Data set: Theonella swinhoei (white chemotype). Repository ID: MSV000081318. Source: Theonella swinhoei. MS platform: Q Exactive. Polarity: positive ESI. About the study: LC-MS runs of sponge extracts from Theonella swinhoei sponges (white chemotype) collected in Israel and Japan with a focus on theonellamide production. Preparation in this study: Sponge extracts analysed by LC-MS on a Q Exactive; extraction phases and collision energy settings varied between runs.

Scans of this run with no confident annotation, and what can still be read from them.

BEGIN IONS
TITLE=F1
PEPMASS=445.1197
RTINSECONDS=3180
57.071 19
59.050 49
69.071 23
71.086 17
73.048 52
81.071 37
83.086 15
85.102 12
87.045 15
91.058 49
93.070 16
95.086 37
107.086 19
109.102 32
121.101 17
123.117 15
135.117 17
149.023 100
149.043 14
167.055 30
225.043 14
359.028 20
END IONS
By mass alone: 135.117 C10H15+, 123.117 C9H15+, 121.101 C9H13+, 109.102 C8H13+, 107.086 C8H11+, 95.086 C7H11+, 93.070 C7H9+, 87.045 C4H7O2+, 85.102 C6H13+, 83.086 C6H11+, 81.071 C6H9+, 71.086 C5H11+, 69.071 C5H9+, 59.050 C3H7O+, 57.071 C4H9+.

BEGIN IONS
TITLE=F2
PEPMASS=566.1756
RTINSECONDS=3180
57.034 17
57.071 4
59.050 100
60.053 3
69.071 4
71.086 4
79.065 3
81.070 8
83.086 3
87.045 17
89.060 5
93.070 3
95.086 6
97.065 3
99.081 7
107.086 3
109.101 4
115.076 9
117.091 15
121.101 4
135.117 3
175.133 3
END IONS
By mass alone: 99.081 C6H11O+, 95.086 C7H11+, 89.060 C4H9O2+, 87.045 C4H7O2+, 81.070 C6H9+, 59.050 C3H7O+, 57.034 C3H5O+.

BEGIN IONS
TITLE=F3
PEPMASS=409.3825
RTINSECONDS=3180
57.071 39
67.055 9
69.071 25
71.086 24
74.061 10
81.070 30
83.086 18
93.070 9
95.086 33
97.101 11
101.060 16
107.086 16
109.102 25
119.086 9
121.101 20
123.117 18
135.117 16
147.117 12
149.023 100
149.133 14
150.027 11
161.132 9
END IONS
By mass alone: 161.132 C12H17+, 149.133 C11H17+, 135.117 C10H15+, 123.117 C9H15+, 121.101 C9H13+, 119.086 C9H11+, 109.102 C8H13+, 107.086 C8H11+, 101.060 C5H9O2+, 97.101 C7H13+, 95.086 C7H11+, 93.070 C7H9+, 83.086 C6H11+, 81.070 C6H9+, 74.061 C3H8NO+, 71.086 C5H11+, 69.071 C5H9+, 67.055 C5H7+, 57.071 C4H9+.

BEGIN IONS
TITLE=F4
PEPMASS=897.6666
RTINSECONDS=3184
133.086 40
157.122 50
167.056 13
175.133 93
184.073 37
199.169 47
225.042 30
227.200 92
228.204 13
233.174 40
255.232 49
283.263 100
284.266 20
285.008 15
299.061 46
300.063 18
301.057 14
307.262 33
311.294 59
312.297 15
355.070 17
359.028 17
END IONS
No annotation.

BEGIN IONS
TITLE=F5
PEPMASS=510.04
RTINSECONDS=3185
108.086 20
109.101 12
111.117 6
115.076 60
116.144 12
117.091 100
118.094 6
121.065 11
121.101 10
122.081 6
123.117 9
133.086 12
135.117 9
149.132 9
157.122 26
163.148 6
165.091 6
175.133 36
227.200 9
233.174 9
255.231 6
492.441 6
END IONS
By mass alone: 135.117 C10H15+, 123.117 C9H15+, 122.081 C4H12NO3+, 121.101 C9H13+, 116.144 C7H18N+, 111.117 C8H15+, 109.101 C8H13+.

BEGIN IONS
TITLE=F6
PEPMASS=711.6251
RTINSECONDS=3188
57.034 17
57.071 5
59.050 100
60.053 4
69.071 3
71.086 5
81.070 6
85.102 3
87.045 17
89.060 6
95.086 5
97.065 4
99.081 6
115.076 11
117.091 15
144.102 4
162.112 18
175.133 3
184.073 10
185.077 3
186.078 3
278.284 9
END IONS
By mass alone: 117.091 C6H13O2+, 115.076 C6H11O2+, 99.081 C6H11O+, 89.060 C4H9O2+, 87.045 C4H7O2+, 81.070 C6H9+, 71.086 C5H11+, 59.050 C3H7O+, 57.034 C3H5O+.

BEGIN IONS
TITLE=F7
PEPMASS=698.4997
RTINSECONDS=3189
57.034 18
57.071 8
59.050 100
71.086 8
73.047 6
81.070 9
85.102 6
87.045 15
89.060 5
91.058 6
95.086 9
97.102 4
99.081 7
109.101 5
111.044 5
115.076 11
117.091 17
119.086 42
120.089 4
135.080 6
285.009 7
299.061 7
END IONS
By mass alone: 119.086 C9H11+, 117.091 C6H13O2+, 115.076 C6H11O2+, 109.101 C8H13+, 99.081 C6H11O+, 95.086 C7H11+, 89.060 C4H9O2+, 87.045 C4H7O2+, 85.102 C6H13+, 81.070 C6H9+, 71.086 C5H11+, 59.050 C3H7O+, 57.071 C4H9+, 57.034 C3H5O+.

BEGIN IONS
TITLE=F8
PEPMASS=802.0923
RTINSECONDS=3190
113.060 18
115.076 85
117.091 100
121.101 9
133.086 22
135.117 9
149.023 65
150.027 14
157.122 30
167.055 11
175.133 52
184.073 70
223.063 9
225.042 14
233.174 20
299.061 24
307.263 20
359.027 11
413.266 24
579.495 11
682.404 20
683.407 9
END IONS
By mass alone: 135.117 C10H15+, 121.101 C9H13+, 115.076 C6H11O2+, 113.060 C6H9O2+.

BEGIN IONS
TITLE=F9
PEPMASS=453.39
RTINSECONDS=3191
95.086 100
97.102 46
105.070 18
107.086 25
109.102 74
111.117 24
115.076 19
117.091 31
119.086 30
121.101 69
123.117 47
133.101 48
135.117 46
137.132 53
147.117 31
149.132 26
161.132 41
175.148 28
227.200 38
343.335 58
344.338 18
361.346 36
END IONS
By mass alone: 149.132 C11H17+, 137.132 C10H17+, 135.117 C10H15+, 123.117 C9H15+, 121.101 C9H13+, 119.086 C9H11+, 111.117 C8H15+, 109.102 C8H13+, 107.086 C8H11+, 105.070 C8H9+, 97.102 C7H13+, 95.086 C7H11+.

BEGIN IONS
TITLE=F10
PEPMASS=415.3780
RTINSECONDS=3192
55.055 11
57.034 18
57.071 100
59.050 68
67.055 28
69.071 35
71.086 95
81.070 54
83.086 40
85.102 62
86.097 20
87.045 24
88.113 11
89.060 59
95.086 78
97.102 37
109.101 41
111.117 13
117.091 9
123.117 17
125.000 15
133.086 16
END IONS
By mass alone: 123.117 C9H15+, 111.117 C8H15+, 109.101 C8H13+, 97.102 C7H13+, 95.086 C7H11+, 89.060 C4H9O2+, 88.113 C5H14N+, 87.045 C4H7O2+, 86.097 C5H12N+, 85.102 C6H13+, 83.086 C6H11+, 81.070 C6H9+, 71.086 C5H11+, 69.071 C5H9+, 67.055 C5H7+, 59.050 C3H7O+, 57.071 C4H9+, 57.034 C3H5O+, 55.055 C4H7+. Often a marker: 89.060 (polyethylene glycol unit), 86.097 (leucine or isoleucine immonium); isomers are possible.

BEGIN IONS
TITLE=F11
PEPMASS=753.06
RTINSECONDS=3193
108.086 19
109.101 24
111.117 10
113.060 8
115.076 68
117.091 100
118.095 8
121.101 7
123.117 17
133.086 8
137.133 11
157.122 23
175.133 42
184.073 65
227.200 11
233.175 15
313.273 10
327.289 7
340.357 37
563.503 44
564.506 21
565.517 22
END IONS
By mass alone: 137.133 C10H17+, 123.117 C9H15+, 121.101 C9H13+, 113.060 C6H9O2+, 111.117 C8H15+, 109.101 C8H13+.

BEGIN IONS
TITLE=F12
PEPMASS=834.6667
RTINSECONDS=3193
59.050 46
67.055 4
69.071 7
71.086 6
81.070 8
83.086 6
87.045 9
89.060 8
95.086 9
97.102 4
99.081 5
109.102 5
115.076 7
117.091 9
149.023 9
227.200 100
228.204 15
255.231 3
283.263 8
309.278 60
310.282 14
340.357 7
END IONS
By mass alone: 117.091 C6H13O2+, 115.076 C6H11O2+, 95.086 C7H11+, 89.060 C4H9O2+, 87.045 C4H7O2+, 83.086 C6H11+, 81.070 C6H9+, 71.086 C5H11+, 69.071 C5H9+, 59.050 C3H7O+.

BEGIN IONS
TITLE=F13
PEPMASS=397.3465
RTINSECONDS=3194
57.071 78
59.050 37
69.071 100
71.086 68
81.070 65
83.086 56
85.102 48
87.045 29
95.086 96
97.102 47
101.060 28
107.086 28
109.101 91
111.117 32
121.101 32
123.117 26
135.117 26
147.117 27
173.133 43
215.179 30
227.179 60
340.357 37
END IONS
By mass alone: 173.133 C13H17+, 147.117 C11H15+, 135.117 C10H15+, 123.117 C9H15+, 121.101 C9H13+, 111.117 C8H15+, 109.101 C8H13+, 107.086 C8H11+, 101.060 C5H9O2+, 97.102 C7H13+, 95.086 C7H11+, 87.045 C4H7O2+, 85.102 C6H13+, 83.086 C6H11+, 81.070 C6H9+, 71.086 C5H11+, 69.071 C5H9+, 59.050 C3H7O+, 57.071 C4H9+.

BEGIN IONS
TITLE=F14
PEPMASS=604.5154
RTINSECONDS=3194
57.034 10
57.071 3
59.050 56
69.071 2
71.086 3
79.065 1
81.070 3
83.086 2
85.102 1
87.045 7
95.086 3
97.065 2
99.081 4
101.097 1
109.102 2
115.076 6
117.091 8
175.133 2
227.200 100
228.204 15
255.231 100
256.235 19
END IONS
By mass alone: 87.045 C4H7O2+, 59.050 C3H7O+, 57.034 C3H5O+.

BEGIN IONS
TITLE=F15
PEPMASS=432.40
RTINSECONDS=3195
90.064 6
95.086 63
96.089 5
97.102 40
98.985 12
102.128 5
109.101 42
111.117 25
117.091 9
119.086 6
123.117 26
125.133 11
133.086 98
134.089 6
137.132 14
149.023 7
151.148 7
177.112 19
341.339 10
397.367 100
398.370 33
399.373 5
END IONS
By mass alone: 151.148 C11H19+, 125.133 C9H17+, 123.117 C9H15+, 119.086 C9H11+, 117.091 C6H13O2+, 111.117 C8H15+, 109.101 C8H13+, 97.102 C7H13+, 95.086 C7H11+.

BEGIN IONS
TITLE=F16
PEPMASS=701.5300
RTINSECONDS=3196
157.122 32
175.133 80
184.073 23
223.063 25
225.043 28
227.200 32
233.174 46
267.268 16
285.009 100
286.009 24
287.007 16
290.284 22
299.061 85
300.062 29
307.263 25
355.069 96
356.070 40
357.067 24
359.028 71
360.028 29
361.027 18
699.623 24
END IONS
Reads as siloxane background ion.

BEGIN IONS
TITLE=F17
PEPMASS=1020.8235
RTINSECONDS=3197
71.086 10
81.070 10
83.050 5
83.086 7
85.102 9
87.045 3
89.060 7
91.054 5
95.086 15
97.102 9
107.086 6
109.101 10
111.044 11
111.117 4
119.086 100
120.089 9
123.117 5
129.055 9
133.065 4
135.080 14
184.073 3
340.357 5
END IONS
By mass alone: 123.117 C9H15+, 119.086 C9H11+, 111.044 C6H7O2+, 109.101 C8H13+, 107.086 C8H11+, 97.102 C7H13+, 95.086 C7H11+, 91.054 C7H7+, 89.060 C4H9O2+, 85.102 C6H13+, 83.086 C6H11+, 83.050 C5H7O+, 81.070 C6H9+, 71.086 C5H11+.

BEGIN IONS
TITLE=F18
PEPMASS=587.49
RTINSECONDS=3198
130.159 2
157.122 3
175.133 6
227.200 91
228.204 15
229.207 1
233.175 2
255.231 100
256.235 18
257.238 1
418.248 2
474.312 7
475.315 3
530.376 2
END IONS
No confident match or formula.

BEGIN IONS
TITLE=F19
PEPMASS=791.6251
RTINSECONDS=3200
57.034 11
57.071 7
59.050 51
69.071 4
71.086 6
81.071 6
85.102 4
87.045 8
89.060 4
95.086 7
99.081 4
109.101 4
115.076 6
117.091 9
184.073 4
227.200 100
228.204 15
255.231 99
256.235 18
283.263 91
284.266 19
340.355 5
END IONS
By mass alone: 117.091 C6H13O2+, 115.076 C6H11O2+, 95.086 C7H11+, 87.045 C4H7O2+, 81.071 C6H9+, 71.086 C5H11+, 59.050 C3H7O+, 57.071 C4H9+, 57.034 C3H5O+.

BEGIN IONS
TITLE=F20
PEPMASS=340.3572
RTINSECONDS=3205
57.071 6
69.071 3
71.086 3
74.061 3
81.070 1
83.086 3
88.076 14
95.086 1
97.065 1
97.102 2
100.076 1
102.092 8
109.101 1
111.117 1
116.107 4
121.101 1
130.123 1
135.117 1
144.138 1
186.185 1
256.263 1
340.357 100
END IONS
By mass alone: 121.101 C9H13+, 111.117 C8H15+, 109.101 C8H13+, 102.092 C5H12NO+, 100.076 C5H10NO+, 97.102 C7H13+, 97.065 C6H9O+, 95.086 C7H11+, 88.076 C4H10NO+, 83.086 C6H11+, 81.070 C6H9+, 74.061 C3H8NO+, 71.086 C5H11+, 69.071 C5H9+, 57.071 C4H9+.

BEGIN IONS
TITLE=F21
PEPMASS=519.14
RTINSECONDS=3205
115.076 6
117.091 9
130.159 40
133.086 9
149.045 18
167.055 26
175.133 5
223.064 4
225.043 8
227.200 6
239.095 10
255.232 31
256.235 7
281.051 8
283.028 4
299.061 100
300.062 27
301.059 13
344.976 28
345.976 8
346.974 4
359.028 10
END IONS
Reads as siloxane background ion. This scan alone may not settle the call.

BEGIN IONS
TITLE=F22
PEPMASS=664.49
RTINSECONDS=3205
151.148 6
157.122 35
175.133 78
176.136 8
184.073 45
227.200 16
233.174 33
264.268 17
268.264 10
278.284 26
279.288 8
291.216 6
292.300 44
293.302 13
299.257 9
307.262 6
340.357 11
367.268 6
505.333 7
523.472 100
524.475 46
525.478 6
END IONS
By mass alone: 151.148 C11H19+.
